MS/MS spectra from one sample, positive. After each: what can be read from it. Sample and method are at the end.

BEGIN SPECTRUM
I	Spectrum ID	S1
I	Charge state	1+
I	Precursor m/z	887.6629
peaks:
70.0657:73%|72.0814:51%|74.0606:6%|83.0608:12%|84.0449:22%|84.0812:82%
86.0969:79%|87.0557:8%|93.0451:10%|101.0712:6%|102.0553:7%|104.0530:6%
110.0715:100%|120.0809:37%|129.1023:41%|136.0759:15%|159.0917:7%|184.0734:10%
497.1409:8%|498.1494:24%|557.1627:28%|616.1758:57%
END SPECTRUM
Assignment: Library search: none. Formula: undetermined. Low-mass fragments fit 159.0917 C10H11N2+, 120.0809 C8H10N+, 110.0715 C5H8N3+, 102.0553 C4H8NO2+, 101.0712 C4H9N2O+, 93.0451 C5H5N2+, 87.0557 C3H7N2O+, 86.0969 C5H12N+, 84.0812 C5H10N+, 84.0449 C4H6NO+, 83.0608 C4H7N2+, 74.0606 C3H8NO+, 72.0814 C4H10N+, 70.0657 C4H8N+. Often a marker: 120.0809 (phenylalanine immonium), 110.0715 (histidine immonium), 84.0812 (lysine or pipecolate immonium); isomers are possible. Observed at 2.8 min.

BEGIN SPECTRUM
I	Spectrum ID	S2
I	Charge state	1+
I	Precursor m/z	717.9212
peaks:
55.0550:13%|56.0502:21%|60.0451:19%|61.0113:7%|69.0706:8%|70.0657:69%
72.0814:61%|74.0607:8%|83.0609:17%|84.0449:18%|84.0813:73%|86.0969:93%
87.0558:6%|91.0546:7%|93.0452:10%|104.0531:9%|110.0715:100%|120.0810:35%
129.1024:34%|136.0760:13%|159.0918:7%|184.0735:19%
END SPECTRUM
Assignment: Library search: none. Formula: undetermined. Low-mass fragments fit 159.0918 C10H11N2+, 120.0810 C8H10N+, 110.0715 C5H8N3+, 93.0452 C5H5N2+, 91.0546 C7H7+, 87.0558 C3H7N2O+, 86.0969 C5H12N+, 84.0813 C5H10N+, 84.0449 C4H6NO+, 83.0609 C4H7N2+, 74.0607 C3H8NO+, 72.0814 C4H10N+, 70.0657 C4H8N+, 69.0706 C5H9+, 60.0451 C2H6NO+, 56.0502 C3H6N+, 55.0550 C4H7+. Often a marker: 120.0810 (phenylalanine immonium), 110.0715 (histidine immonium), 84.0813 (lysine or pipecolate immonium); isomers are possible. Observed at 2.8 min.

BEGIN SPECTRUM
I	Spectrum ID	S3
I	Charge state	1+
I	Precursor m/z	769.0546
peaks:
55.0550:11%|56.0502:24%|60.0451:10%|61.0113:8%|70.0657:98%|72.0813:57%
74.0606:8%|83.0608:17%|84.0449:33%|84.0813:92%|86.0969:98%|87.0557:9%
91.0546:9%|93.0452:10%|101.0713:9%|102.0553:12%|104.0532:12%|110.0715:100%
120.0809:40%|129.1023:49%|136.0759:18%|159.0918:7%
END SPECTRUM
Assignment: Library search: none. Formula: undetermined. Low-mass fragments fit 159.0918 C10H11N2+, 120.0809 C8H10N+, 110.0715 C5H8N3+, 102.0553 C4H8NO2+, 101.0713 C4H9N2O+, 93.0452 C5H5N2+, 91.0546 C7H7+, 87.0557 C3H7N2O+, 86.0969 C5H12N+, 84.0813 C5H10N+, 84.0449 C4H6NO+, 83.0608 C4H7N2+, 74.0606 C3H8NO+, 72.0813 C4H10N+, 70.0657 C4H8N+, 60.0451 C2H6NO+, 56.0502 C3H6N+, 55.0550 C4H7+. Often a marker: 120.0809 (phenylalanine immonium), 110.0715 (histidine immonium), 84.0813 (lysine or pipecolate immonium); isomers are possible. Observed at 2.8 min.

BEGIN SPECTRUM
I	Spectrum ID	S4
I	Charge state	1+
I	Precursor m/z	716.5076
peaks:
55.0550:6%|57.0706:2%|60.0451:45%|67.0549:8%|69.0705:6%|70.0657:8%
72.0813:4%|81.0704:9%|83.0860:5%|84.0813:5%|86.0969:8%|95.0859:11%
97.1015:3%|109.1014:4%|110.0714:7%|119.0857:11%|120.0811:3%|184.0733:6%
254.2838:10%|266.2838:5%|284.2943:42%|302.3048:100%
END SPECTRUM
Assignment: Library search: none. Tentative formulas, best first: C42H70NO8+ (score 0.81, explains 96%). If right, neutral C42H69NO8, [M+H]+. If C42H70NO8+: fragments: 302.3048 C18H40NO2+, 284.2943 C18H38NO+, 266.2838 C18H36N+, 254.2838 C17H36N+, 119.0857 C9H11+, 95.0859 C7H11+, 86.0969 C5H12N+, 84.0813 C5H10N+, 83.0860 C6H11+, 81.0704 C6H9+, 72.0813 C4H10N+, 70.0657 C4H8N+, 69.0705 C5H9+, 67.0549 C5H7+, 60.0451 C2H6NO+, 55.0550 C4H7+. Observed at 2.8 min.

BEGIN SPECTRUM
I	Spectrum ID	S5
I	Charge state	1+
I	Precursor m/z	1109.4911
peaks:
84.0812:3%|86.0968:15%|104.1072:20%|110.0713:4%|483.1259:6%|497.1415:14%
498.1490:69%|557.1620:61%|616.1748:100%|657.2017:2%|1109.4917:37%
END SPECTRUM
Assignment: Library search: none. Formula: undetermined. Low-mass fragments fit 104.1072 C5H14NO+, 86.0968 C5H12N+. Often a marker: 104.1072 (choline); isomers are possible. Observed at 2.8 min.

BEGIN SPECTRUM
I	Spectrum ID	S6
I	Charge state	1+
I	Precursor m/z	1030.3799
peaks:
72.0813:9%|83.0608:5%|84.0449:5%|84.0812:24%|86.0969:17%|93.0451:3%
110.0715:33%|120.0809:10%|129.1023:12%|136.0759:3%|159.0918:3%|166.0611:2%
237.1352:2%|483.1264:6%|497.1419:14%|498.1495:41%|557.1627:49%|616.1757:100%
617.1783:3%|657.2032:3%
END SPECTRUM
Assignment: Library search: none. Formula: undetermined. Low-mass fragments fit 120.0809 C8H10N+, 110.0715 C5H8N3+, 86.0969 C5H12N+, 84.0812 C5H10N+, 83.0608 C4H7N2+, 72.0813 C4H10N+. Often a marker: 110.0715 (histidine immonium), 84.0812 (lysine or pipecolate immonium); isomers are possible. Observed at 2.8 min.

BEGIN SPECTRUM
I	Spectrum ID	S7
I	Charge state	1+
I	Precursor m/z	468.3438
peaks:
52.0116:2%|56.0501:2%|57.0706:4% C4H9+|58.0658:4% C3H8N+|60.0815:11% C3H10N+|71.0736:4%
71.0863:3%|85.0289:6% C4H5O2+|86.0969:31% C5H12N+|98.9844:4%|104.1073:100% C5H14NO+|124.9999:18% C2H6O4P+
184.0733:37% C5H15NO4P+|327.2890:3%|450.2976:2%|451.0628:2%|452.0691:5%|453.0784:5%
466.0829:5%|468.3492:30% precursor
END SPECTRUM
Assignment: Probably LPC O-15:0, C23H50NO6P, as [M+H]+. Observed at 2.9 min.

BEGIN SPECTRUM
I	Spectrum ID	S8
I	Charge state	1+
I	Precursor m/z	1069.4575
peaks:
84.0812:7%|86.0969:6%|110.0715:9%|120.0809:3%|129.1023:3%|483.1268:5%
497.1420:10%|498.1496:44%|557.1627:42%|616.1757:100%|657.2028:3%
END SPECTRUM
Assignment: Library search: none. Formula: undetermined. Low-mass fragments fit 110.0715 C5H8N3+, 86.0969 C5H12N+, 84.0812 C5H10N+. Observed at 2.9 min.

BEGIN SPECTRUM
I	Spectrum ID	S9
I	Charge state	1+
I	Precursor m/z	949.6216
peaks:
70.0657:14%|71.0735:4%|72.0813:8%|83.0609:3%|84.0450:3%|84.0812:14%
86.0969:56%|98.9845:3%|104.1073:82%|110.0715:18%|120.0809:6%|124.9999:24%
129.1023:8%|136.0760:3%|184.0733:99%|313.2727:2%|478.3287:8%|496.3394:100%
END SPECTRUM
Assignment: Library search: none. Formula: undetermined. Low-mass fragments fit 120.0809 C8H10N+, 110.0715 C5H8N3+, 104.1073 C5H14NO+, 86.0969 C5H12N+, 84.0812 C5H10N+, 72.0813 C4H10N+, 70.0657 C4H8N+. Often a marker: 110.0715 (histidine immonium), 104.1073 (choline); isomers are possible. Observed at 2.9 min.

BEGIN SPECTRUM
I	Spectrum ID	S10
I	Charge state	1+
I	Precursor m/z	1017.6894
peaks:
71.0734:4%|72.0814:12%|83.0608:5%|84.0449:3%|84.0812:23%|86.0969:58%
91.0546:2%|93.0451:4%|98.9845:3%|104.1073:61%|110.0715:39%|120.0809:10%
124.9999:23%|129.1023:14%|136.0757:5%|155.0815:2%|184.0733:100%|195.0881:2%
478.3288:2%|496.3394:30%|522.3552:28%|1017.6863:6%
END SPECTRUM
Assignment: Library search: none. Formula: undetermined. Low-mass fragments fit 120.0809 C8H10N+, 110.0715 C5H8N3+, 104.1073 C5H14NO+, 86.0969 C5H12N+, 84.0812 C5H10N+, 83.0608 C4H7N2+, 72.0814 C4H10N+. Often a marker: 110.0715 (histidine immonium), 104.1073 (choline), 84.0812 (lysine or pipecolate immonium); isomers are possible. Observed at 2.9 min.

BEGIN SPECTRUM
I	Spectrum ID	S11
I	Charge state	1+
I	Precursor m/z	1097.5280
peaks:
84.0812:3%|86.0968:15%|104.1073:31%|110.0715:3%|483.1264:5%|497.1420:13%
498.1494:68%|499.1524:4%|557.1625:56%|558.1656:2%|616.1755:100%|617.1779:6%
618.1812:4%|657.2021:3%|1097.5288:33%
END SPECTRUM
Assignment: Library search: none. Formula: undetermined. Low-mass fragments fit 104.1073 C5H14NO+, 86.0968 C5H12N+. Often a marker: 104.1073 (choline); isomers are possible. Observed at 2.9 min.

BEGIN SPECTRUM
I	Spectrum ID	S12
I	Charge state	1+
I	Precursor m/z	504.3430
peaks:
56.0385:4%|60.0814:3%|67.0548:5% C5H7+|69.0704:2%|70.0657:2%|71.0736:6%
81.0704:4%|86.0969:47% C5H12N+|95.0858:4%|98.9846:2%|104.1073:100% C5H14NO+|125.0002:4%
146.9819:9% C2H5NaO4P+|163.0158:2%|184.0730:3%|363.2878:12%|445.2689:68% C21H43NaO6P+|461.2646:4%
504.3443:69% precursor
END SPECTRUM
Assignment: A weak lead: LPC O-16:0, C24H52NO6P, [M+Na]+. Another ion of the same compound would help confirm this. Observed at 2.9 min.

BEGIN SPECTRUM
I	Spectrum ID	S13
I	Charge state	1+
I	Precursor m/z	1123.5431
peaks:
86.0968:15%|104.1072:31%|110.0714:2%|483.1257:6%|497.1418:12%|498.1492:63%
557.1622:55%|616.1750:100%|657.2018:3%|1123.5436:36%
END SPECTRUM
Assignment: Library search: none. Formula: undetermined. Low-mass fragments fit 104.1072 C5H14NO+, 86.0968 C5H12N+. Often a marker: 104.1072 (choline), 86.0968 (leucine or isoleucine immonium); isomers are possible. Observed at 3.0 min.

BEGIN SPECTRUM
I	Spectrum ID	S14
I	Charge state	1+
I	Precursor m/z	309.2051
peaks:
55.0550:26% C4H7+|67.0549:68% C5H7+|69.0705:28% C5H9+|71.0861:57% C5H11+|79.0548:36% C6H7+|81.0340:31% C5H5O+
81.0704:49% C6H9+|85.0288:40% C4H5O2+|91.0546:20% C7H7+|93.0703:42% C7H9+|95.0495:23% C6H7O+|95.0858:29% C7H11+
97.1016:25% C7H13+|99.0808:41% C6H11O+|107.0858:31% C8H11+|115.0392:35% C5H7O3+|125.0962:22% C8H13O+|133.1012:20% C10H13+
151.1117:45% C10H15O+|203.1275:24% C10H19O4+|221.1171:39% C13H17O3+|277.2157:100%
END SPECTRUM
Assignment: Ion formula C18H29O4+; adduct and structure open. Observed at 3.0 min.

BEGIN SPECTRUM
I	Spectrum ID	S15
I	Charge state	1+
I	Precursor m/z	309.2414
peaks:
55.0550:33% C4H7+|67.0549:71% C5H7+|69.0705:26% C5H9+|71.0861:50% C5H11+|79.0548:36% C6H7+|81.0340:31% C5H5O+
81.0704:48% C6H9+|85.0289:30% C4H5O2+|91.0546:22% C7H7+|93.0703:48% C7H9+|95.0495:23% C6H7O+|95.0859:27% C7H11+
97.1015:23% C7H13+|99.0808:40% C6H11O+|105.0702:22% C8H9+|107.0859:33% C8H11+|109.1015:24% C8H13+|115.0392:30% C5H7O3+
151.1117:45% C10H15O+|203.1275:25%|221.1171:33%|277.2159:100% C18H29O2+
END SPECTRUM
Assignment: A weak lead: FA 18:3;O methyl ester, C19H32O3, [M+H]+. Observed at 3.0 min.

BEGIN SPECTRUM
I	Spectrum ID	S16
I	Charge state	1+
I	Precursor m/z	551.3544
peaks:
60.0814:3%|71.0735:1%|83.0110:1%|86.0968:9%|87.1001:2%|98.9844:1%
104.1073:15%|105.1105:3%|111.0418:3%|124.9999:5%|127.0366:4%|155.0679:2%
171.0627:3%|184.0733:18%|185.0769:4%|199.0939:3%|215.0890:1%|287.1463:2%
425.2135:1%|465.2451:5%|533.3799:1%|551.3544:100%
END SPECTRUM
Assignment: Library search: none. Formula: undetermined. Low-mass fragments fit 104.1073 C5H14NO+, 86.0968 C5H12N+, 60.0814 C3H10N+. Often a marker: 104.1073 (choline); isomers are possible. Observed at 3.0 min.

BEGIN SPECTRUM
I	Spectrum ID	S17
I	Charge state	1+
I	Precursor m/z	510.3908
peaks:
60.0814:12% C3H10N+|71.0735:4%|86.0968:30% C5H12N+|98.9845:3%|104.1072:100% C5H14NO+|124.9999:17% C2H6O4P+
184.0732:25% C5H15NO4P+|510.3932:34% precursor
END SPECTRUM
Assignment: C26H57NO6P+; most likely C26H56NO6P as [M+H]+. No structure assigned. Class: Glycerophospholipids. Observed at 3.0 min.

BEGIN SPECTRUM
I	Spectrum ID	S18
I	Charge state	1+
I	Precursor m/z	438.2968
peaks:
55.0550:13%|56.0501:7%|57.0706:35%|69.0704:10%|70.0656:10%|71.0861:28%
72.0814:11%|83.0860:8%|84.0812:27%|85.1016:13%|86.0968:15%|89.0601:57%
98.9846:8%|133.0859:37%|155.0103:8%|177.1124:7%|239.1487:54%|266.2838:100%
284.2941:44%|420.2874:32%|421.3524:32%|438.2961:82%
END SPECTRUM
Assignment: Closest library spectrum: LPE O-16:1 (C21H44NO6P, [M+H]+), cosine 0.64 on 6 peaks; too weak to name it. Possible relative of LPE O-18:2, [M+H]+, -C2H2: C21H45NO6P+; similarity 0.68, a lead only. Tentative formulas, best first: C21H45NO6P+ (score 0.83, explains 94%); C23H40N3O5+ (score 0.10, explains 88%). If right, neutral C21H44NO6P, [M+H]+. If C21H45NO6P+: assigned ions: 420.2874 C21H43NO5P+, 284.2941 C18H38NO+, 266.2838 C18H36N+, 155.0103 C3H8O5P+, 98.9846 H4O4P+, 86.0968 C5H12N+, 85.1016 C6H13+, 84.0812 C5H10N+, 83.0860 C6H11+, 72.0814 C4H10N+, 71.0861 C5H11+, 70.0656 C4H8N+, 69.0704 C5H9+, 57.0706 C4H9+, 56.0501 C3H6N+, 55.0550 C4H7+. Precursor loses H2O to 420.2874. Observed at 3.1 min.

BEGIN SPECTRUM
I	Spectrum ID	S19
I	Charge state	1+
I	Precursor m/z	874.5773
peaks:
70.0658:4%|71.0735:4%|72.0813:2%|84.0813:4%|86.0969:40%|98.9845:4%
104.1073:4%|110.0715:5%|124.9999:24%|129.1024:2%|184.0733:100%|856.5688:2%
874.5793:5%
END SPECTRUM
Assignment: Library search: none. Formula: undetermined. Low-mass fragments fit 110.0715 C5H8N3+, 86.0969 C5H12N+. Observed at 3.2 min.

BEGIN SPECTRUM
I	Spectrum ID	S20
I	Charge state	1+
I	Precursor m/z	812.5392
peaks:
57.0706:4%|60.0815:6% C3H10N+|67.0549:4% C5H7+|71.0736:8%|71.0861:3%|79.0547:2%
81.0704:4%|86.0969:59% C5H12N+|91.0547:3%|93.0703:2%|95.0859:3%|98.9845:4% H4O4P+
104.1074:3%|124.9999:21% C2H6O4P+|146.9817:11%|184.0733:100% C5H15NO4P+|341.3047:2%|627.5344:4% C41H71O4+
629.4740:19%|753.4659:20%|812.5389:14% precursor
END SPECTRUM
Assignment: C44H79NO10P+; most likely C44H78NO10P as [M+H]+. No structure assigned. Class: Glycerophospholipids. Observed at 3.2 min.

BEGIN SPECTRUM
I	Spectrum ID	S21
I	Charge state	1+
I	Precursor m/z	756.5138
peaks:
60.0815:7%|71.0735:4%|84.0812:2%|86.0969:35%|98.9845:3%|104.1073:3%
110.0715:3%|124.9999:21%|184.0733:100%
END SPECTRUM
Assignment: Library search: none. Formula: undetermined. Low-mass fragments fit 86.0969 C5H12N+, 60.0815 C3H10N+. Observed at 3.3 min.

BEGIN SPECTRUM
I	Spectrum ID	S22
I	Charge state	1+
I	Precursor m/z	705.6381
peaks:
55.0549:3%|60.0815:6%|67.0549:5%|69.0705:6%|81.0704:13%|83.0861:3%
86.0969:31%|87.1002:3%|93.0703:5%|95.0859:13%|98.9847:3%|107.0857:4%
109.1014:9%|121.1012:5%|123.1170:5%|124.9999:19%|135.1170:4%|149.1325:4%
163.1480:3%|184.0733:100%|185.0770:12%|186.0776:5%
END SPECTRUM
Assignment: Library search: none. Formula: undetermined. Low-mass fragments fit 121.1012 C9H13+, 109.1014 C8H13+, 95.0859 C7H11+, 86.0969 C5H12N+, 81.0704 C6H9+, 69.0705 C5H9+, 60.0815 C3H10N+. Observed at 3.3 min.

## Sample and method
Species: Golden Syrian hamster
Acquired on: Q Exactive Plus
Preparation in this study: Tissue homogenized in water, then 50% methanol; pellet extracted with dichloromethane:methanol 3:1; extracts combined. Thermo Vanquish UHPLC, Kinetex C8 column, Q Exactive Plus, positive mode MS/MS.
Material: spleen
Treatment: antibiotics
Health: infected with Leishmania donovani
Method: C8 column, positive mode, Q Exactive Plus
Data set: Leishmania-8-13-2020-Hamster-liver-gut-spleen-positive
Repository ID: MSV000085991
